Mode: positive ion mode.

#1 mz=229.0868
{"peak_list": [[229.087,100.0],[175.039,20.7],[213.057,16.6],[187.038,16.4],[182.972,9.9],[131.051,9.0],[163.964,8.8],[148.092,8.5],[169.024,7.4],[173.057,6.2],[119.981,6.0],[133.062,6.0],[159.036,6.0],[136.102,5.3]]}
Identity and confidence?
Composition C14H13O3+; not identified further. Elutes at 796 s.

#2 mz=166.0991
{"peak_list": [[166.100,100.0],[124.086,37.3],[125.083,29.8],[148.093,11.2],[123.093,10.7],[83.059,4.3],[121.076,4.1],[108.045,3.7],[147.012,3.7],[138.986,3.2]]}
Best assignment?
Losses from the precursor: HNCO to 123.093. By mass alone: 123.093 C7H11N2+. Elutes at 813 s.

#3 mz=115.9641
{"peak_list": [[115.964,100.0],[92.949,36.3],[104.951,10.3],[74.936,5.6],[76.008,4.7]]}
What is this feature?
Likely inorganic or metal-containing ion. This scan alone may not settle the call. (p = 0.78). Elutes at 787 s.

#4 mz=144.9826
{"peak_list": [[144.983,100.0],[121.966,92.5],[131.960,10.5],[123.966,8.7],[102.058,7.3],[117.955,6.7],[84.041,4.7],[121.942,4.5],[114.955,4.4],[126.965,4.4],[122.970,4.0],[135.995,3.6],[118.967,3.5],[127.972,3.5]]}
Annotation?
Likely inorganic or metal-containing ion. (p = 0.80). Elutes at 774 s.

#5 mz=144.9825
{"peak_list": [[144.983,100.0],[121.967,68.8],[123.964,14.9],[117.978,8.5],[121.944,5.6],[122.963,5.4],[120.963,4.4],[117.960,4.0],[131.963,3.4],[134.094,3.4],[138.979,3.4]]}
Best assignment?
Likely inorganic or metal-containing ion. (p = 0.80). Elutes at 782 s.

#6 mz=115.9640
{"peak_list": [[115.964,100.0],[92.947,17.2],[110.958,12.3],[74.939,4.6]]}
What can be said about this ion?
Likely nickel adduct ion: NiC2H4NO+. (p = 0.61). Elutes at 768 s.

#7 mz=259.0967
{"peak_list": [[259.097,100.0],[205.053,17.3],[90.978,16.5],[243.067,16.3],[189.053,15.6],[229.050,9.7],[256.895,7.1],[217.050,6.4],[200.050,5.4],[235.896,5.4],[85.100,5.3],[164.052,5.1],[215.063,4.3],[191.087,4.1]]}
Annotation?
Best ion formula, uncertain: C15H15O4+. Elutes at 815 s.

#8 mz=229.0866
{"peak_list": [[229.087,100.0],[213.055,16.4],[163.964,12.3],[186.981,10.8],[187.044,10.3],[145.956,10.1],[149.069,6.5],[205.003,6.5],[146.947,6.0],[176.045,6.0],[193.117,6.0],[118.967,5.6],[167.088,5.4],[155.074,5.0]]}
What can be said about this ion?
Best ion formula, uncertain: C14H13O3+. Elutes at 795 s.

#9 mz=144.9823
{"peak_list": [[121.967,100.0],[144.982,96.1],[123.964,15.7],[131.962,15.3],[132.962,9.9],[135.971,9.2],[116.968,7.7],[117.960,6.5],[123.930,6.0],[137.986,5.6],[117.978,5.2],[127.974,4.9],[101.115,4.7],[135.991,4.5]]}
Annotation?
Likely inorganic or metal-containing ion. (p = 0.80). Elutes at 775 s.

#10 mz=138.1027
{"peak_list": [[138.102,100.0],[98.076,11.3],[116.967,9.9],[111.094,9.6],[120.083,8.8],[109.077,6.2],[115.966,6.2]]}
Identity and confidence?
Best ion formula, uncertain: C7H12N3+. This scan alone may not settle the call. Elutes at 808 s.

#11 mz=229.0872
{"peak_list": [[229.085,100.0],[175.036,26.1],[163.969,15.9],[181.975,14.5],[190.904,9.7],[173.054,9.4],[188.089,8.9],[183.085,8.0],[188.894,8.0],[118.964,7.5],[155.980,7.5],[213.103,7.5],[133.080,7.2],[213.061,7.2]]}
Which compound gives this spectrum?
Unassigned. Elutes at 784 s.

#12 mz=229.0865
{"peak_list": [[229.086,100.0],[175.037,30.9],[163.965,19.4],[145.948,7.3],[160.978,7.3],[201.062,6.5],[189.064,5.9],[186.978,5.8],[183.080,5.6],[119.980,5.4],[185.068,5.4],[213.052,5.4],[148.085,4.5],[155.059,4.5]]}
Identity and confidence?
Best ion formula, uncertain: C14H13O3+. Elutes at 770 s.

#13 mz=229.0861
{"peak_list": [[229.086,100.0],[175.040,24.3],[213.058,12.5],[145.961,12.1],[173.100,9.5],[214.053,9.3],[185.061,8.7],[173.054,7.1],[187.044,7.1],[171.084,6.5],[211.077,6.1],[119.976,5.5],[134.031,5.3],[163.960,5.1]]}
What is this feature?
Best ion formula, uncertain: C14H13O3+. Elutes at 766 s.

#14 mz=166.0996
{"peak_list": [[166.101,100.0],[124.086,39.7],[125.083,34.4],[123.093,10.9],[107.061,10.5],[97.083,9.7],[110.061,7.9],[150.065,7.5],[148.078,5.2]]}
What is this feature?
Losses from the precursor: HNCO to 123.093. By mass alone: 123.093 C7H11N2+, 110.061 C6H8NO+. Elutes at 780 s.

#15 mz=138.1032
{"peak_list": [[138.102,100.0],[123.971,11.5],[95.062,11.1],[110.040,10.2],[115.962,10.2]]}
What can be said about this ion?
Composition C7H12N3+; not identified further. This scan alone may not settle the call. Elutes at 813 s.

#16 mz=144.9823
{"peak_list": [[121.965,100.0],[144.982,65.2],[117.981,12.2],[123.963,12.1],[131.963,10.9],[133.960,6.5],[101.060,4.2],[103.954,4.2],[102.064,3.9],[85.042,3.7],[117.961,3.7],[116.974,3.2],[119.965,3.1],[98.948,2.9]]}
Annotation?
Likely inorganic or metal-containing ion. (p = 0.80). Elutes at 783 s.

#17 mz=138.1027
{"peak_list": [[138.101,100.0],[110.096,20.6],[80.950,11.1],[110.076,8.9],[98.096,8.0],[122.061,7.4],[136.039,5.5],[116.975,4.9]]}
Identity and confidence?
Likely formula C7H11N3 ([M+H]+, ion C7H12N3+). Elutes at 807 s.

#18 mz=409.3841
{"peak_list": [[409.381,100.0,"C30H49+ (precursor)"],[137.133,92.8,"C10H17+"],[95.086,25.2,"C7H11+"],[138.135,21.5],[135.118,17.7,"C10H15+"],[109.102,17.2,"C8H13+"],[119.084,17.0,"C9H11+"],[121.105,15.2],[229.193,10.7],[391.982,10.7],[177.163,10.0,"C13H21+"],[366.995,10.0],[136.125,9.7],[81.070,9.5,"C6H9+"]]}
Best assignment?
Best ion formula, uncertain: C30H49+. (p = 0.60). Elutes at 776 s.

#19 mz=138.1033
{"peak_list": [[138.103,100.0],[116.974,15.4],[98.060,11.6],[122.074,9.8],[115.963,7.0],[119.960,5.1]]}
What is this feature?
Best ion formula, uncertain: C7H12N3+. This scan alone may not settle the call. Elutes at 814 s.

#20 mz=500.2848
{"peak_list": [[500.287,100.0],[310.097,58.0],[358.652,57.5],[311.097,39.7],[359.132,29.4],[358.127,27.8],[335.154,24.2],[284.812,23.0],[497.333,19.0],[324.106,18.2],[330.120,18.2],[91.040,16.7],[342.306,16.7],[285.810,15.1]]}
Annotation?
Not annotated. Elutes at 771 s.

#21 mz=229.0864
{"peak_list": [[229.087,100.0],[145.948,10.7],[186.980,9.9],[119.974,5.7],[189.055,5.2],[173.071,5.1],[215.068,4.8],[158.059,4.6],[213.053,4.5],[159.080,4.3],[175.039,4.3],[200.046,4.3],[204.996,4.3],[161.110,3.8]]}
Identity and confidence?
Composition C14H13O3+; not identified further. This scan alone may not settle the call. Elutes at 787 s.

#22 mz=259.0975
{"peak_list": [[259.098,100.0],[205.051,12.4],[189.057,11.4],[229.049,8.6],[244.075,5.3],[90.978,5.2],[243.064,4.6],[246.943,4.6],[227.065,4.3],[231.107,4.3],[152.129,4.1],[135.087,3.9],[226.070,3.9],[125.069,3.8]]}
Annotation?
Best ion formula, uncertain: C15H15O4+. Elutes at 780 s.

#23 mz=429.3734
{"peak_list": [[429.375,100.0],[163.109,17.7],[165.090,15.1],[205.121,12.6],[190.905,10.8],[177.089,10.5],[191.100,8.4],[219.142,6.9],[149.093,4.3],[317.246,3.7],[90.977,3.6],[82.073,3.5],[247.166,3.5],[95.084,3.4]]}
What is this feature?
Best ion formula, uncertain: C29H49O2+. Elutes at 766 s.

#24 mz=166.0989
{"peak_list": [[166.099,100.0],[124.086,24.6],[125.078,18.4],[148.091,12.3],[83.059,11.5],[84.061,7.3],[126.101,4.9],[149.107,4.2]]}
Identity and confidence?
Best ion formula, uncertain: C8H12N3O+. This scan alone may not settle the call. Elutes at 810 s.

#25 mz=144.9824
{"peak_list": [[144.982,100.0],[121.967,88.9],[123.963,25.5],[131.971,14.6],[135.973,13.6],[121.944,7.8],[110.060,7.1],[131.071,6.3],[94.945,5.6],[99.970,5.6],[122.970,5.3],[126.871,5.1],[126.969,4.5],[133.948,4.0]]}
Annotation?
Likely inorganic or metal-containing ion. (p = 0.80). Elutes at 773 s.

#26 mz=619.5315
{"peak_list": [[341.305,100.0,"C21H41O3+"],[335.258,68.3,"C21H35O3+"],[616.585,49.7],[261.223,40.8],[619.530,28.8,"C39H71O5+ (precursor)"],[336.259,22.8],[601.523,21.9,"C39H69O4+"],[617.578,19.5],[342.304,18.8],[617.482,14.6],[149.131,14.0,"C11H17+"],[133.097,12.6],[243.209,12.2,"C18H27+"],[615.572,11.5]]}
Annotation?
Best ion formula, uncertain: C39H71O5+. Elutes at 774 s.

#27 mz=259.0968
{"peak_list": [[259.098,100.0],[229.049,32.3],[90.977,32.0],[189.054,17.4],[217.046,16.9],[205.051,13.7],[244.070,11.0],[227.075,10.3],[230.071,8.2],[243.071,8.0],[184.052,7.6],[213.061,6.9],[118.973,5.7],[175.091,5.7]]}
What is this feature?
Likely formula C15H14O4 ([M+H]+, ion C15H15O4+). Elutes at 814 s.

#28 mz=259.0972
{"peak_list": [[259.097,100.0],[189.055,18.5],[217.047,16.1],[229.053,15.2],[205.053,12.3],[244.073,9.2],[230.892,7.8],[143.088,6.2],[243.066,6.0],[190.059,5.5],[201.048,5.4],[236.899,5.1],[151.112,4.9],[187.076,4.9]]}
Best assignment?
Likely formula C15H14O4 ([M+H]+, ion C15H15O4+). Elutes at 783 s.

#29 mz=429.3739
{"peak_list": [[429.375,100.0,"C29H49O2+ (precursor)"],[165.090,37.0,"C10H13O2+"],[191.101,6.1],[219.140,5.8],[137.096,5.3,"C9H13O+"],[422.879,5.2],[123.079,4.6],[149.093,4.0],[207.109,3.9],[406.688,3.7],[175.111,3.6,"C12H15O+"],[180.873,3.6],[205.124,3.6,"C13H17O2+"],[317.250,3.6,"C21H33O2+"]]}
Best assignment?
Best ion formula, uncertain: C29H49O2+. (p = 0.86). Elutes at 768 s.

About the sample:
Organism or sample type: Citrus sinensis
MS platform: maXis 4G
Preparation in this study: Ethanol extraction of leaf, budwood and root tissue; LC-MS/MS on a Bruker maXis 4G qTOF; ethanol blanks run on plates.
Genotype: rootstock Sour Orange
Material: Leaf
Extract: ethanol
Disease rating: 4
Setting: orchard grove
Health: Sick
Strain: Parson Brown scion
Study: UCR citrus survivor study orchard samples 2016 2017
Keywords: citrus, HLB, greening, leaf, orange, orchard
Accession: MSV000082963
